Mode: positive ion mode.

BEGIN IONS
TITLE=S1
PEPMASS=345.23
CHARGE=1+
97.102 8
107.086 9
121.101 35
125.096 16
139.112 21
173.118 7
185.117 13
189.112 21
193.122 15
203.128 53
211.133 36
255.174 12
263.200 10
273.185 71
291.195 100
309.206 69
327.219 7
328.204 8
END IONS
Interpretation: Best ion formula, uncertain: C14H34NO8+. What was isolated is the M+1 isotope of that ion. RT = 266 s

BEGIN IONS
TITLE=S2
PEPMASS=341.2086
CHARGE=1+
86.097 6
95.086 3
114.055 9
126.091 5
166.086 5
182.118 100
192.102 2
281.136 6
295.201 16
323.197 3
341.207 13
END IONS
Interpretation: Small ions: 114.055 C5H8NO2+, 86.097 C5H12N+. Formula: undetermined. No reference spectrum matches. RT = 268 s

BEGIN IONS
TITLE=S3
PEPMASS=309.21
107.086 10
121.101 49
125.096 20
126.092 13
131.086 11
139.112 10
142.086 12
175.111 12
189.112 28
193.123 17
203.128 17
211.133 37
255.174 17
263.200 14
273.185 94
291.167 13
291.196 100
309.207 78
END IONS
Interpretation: Small ions: 131.086 C10H11+, 121.101 C9H13+, 107.086 C8H11+. Formula: undetermined. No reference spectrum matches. RT = 268 s

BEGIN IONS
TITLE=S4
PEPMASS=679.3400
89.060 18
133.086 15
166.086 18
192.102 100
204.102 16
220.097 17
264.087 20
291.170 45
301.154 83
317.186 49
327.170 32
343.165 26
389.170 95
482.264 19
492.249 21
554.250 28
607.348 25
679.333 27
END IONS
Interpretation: Small ions: 89.060 C4H9O2+. Possible markers: 89.060 (polyethylene glycol unit). Formula: undetermined. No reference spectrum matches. RT = 268 s

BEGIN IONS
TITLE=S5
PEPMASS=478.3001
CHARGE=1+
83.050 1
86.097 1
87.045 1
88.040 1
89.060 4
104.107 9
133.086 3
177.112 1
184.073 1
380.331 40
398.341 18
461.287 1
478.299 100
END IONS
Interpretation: Small ions: 104.107 C5H14NO+, 89.060 C4H9O2+. Possible markers: 104.107 (choline). Formula: undetermined. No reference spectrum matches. RT = 269 s

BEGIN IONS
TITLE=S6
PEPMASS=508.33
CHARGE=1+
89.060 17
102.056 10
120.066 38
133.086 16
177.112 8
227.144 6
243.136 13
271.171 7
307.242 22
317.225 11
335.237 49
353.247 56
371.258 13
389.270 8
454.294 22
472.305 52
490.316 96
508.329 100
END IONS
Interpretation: Small ions: 120.066 C4H10NO3+, 102.056 C4H8NO2+, 89.060 C4H9O2+. Possible markers: 89.060 (polyethylene glycol unit). Formula: undetermined. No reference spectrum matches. RT = 270 s

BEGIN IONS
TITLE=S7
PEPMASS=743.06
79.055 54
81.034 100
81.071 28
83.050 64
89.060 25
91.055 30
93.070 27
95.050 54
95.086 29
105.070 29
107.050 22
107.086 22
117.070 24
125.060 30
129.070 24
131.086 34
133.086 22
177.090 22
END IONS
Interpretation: Small ions: 131.086 C10H11+, 129.070 C10H9+, 125.060 C7H9O2+, 117.070 C9H9+, 107.086 C8H11+, 107.050 C7H7O+, 105.070 C8H9+, 95.086 C7H11+, 95.050 C6H7O+, 93.070 C7H9+, 91.055 C7H7+, 89.060 C4H9O2+, 83.050 C5H7O+, 81.071 C6H9+, 81.034 C5H5O+, 79.055 C6H7+. Possible markers: 91.055 (benzyl or tropylium), 89.060 (polyethylene glycol unit). Formula: undetermined. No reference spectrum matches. RT = 272 s

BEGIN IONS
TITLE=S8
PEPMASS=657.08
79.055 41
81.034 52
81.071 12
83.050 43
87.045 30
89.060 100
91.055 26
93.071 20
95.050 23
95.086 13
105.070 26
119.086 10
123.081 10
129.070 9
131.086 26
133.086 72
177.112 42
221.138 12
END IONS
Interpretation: Small ions: 131.086 C10H11+, 129.070 C10H9+, 123.081 C8H11O+, 119.086 C9H11+, 105.070 C8H9+, 95.086 C7H11+, 95.050 C6H7O+, 93.071 C7H9+, 91.055 C7H7+, 89.060 C4H9O2+, 87.045 C4H7O2+, 83.050 C5H7O+, 81.071 C6H9+, 81.034 C5H5O+, 79.055 C6H7+. Possible markers: 91.055 (benzyl or tropylium), 89.060 (polyethylene glycol unit). Formula: undetermined. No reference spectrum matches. RT = 272 s

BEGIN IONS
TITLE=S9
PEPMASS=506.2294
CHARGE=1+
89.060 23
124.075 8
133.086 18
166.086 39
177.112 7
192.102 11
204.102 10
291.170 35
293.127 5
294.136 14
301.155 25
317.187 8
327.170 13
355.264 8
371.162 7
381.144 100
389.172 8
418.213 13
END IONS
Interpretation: Small ions: 133.086 C6H13O3+, 89.060 C4H9O2+. Possible markers: 133.086 (polyethylene glycol unit), 89.060 (polyethylene glycol unit). Formula: undetermined. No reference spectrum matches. RT = 275 s

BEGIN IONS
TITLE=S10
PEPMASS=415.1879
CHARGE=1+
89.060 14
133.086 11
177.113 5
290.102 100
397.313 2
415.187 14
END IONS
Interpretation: Small ions: 89.060 C4H9O2+. Formula: undetermined. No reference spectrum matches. RT = 276 s

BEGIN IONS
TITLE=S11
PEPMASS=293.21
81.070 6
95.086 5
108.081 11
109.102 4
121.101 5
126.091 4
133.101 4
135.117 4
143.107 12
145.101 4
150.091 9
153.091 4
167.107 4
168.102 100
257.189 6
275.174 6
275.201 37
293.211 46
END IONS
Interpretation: Small ions: 95.086 C7H11+, 81.070 C6H9+. Formula: undetermined. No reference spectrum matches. RT = 277 s

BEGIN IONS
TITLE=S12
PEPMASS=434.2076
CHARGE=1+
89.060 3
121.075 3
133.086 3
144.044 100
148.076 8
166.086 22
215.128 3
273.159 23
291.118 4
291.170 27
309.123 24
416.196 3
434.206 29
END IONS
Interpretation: Formula: undetermined. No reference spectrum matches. RT = 278 s

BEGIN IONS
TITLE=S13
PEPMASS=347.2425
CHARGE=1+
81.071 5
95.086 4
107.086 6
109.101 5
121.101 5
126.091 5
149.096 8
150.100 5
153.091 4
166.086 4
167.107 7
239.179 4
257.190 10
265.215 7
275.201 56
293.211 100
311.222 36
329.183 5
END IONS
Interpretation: Small ions: 121.101 C9H13+, 109.101 C8H13+, 107.086 C8H11+. Formula: undetermined. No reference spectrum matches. RT = 280 s

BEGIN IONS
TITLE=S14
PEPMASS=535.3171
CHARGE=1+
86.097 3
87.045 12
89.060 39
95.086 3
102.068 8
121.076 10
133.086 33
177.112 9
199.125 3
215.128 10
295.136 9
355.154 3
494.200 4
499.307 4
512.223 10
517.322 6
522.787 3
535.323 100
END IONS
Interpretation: Small ions: 133.086 C6H13O3+, 121.076 C7H9N2+, 95.086 C7H11+, 89.060 C4H9O2+, 87.045 C4H7O2+, 86.097 C5H12N+. Possible markers: 133.086 (polyethylene glycol unit), 89.060 (polyethylene glycol unit). Formula: undetermined. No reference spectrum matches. RT = 283 s

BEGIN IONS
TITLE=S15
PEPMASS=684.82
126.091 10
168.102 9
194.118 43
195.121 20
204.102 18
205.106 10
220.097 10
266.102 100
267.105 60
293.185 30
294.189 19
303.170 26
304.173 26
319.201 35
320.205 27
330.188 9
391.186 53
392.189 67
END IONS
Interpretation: Formula: undetermined. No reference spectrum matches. RT = 283 s

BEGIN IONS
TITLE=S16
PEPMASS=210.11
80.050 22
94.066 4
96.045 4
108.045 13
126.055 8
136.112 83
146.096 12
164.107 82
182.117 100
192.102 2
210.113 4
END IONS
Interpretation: Formula: undetermined. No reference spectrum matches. RT = 286 s

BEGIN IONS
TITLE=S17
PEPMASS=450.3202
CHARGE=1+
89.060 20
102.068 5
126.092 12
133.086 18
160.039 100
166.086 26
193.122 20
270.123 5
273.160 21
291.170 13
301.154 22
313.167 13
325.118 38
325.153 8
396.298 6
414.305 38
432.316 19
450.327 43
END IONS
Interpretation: Small ions: 126.092 C7H12NO+, 89.060 C4H9O2+. Possible markers: 89.060 (polyethylene glycol unit). Formula: undetermined. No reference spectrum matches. RT = 286 s

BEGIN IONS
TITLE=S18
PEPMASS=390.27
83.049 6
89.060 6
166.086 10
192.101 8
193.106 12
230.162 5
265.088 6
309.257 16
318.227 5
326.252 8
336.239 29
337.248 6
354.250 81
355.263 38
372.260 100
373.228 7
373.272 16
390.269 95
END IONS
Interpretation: Small ions: 89.060 C4H9O2+, 83.049 C5H7O+. Formula: undetermined. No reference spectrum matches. RT = 287 s

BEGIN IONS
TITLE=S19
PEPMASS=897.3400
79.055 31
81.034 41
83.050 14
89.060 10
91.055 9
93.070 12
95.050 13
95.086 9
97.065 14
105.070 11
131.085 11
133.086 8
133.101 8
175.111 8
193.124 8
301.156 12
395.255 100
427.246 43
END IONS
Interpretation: Small ions: 133.101 C10H13+, 133.086 C6H13O3+, 131.085 C10H11+, 105.070 C8H9+, 97.065 C6H9O+, 95.086 C7H11+, 95.050 C6H7O+, 93.070 C7H9+, 91.055 C7H7+, 89.060 C4H9O2+, 83.050 C5H7O+, 81.034 C5H5O+, 79.055 C6H7+. Formula: undetermined. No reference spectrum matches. RT = 287 s

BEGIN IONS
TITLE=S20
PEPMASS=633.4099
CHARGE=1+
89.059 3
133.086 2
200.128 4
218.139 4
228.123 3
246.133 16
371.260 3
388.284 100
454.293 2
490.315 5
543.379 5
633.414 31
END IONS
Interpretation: Formula: undetermined. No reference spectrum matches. RT = 290 s

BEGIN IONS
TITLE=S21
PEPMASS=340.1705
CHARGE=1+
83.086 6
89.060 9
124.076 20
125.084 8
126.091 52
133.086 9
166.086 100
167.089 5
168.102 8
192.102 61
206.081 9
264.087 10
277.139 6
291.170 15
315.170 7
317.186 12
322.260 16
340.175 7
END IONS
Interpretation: Small ions: 126.091 C7H12NO+, 89.060 C4H9O2+, 83.086 C6H11+. Formula: undetermined. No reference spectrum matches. RT = 290 s

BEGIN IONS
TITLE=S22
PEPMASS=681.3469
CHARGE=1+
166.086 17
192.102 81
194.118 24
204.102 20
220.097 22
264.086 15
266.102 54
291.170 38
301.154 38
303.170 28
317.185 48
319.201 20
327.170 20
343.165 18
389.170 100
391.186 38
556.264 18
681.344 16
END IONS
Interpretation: Formula: undetermined. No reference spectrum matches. RT = 291 s

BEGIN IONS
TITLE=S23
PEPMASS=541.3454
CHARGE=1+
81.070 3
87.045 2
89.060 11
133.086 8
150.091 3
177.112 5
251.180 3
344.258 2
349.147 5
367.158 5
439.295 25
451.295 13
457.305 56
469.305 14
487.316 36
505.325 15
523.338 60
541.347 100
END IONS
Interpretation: Small ions: 89.060 C4H9O2+. Possible markers: 89.060 (polyethylene glycol unit). Formula: undetermined. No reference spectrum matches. RT = 292 s

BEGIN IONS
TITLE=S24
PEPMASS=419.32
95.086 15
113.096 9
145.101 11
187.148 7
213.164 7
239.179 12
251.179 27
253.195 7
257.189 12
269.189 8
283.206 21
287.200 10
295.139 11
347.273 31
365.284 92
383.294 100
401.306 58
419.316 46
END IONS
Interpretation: Small ions: 145.101 C11H13+, 95.086 C7H11+. Formula: undetermined. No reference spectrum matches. RT = 292 s

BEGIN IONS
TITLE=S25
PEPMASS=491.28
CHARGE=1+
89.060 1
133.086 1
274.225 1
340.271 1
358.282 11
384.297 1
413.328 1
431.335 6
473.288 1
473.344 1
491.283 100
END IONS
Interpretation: Small ions: 133.086 C6H13O3+, 89.060 C4H9O2+. Formula: undetermined. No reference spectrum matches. RT = 293 s

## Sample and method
Sample origin: Homo sapiens
Instrument: Q Exactive
Method: Q Exactive
Material: feces
Title: AMG SeedGrant
Tags: fecal, American gut, uk gut
